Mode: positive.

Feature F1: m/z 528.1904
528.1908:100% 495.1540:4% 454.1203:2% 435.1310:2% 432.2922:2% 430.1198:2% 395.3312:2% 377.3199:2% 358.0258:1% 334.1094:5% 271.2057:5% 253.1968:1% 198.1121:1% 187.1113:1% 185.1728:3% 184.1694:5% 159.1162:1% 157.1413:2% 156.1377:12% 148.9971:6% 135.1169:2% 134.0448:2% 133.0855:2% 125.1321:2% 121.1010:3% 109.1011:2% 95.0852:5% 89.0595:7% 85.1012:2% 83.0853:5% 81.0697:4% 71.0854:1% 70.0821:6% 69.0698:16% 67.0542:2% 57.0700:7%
Formula candidates: C20H34NO15+, score 0.80. Under C20H34NO15+: fragments: 198.1121 C10H16NO3+, 187.1113 C13H15O+, 184.1694 C11H22NO+, 159.1162 C12H15+, 156.1377 C9H18NO+, 135.1169 C10H15+, 134.0448 C4H8NO4+, 133.0855 C6H13O3+, 125.1321 C9H17+, 121.1010 C9H13+, 109.1011 C8H13+, 95.0852 C7H11+, 89.0595 C4H9O2+, 85.1012 C6H13+, 83.0853 C6H11+, 81.0697 C6H9+, 69.0698 C5H9+, 67.0542 C5H7+, 57.0700 C4H9+. tR 447 s.

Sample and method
Sample origin: Alternaria
MS platform: Q Exactive
Material: fungal culture extract
Method: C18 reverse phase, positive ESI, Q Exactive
Extract: ethyl acetate
Time: 3 weeks
Title: Chemical and Genetic Fungal Diversity
Keywords: LCMS, ALTERNARIA
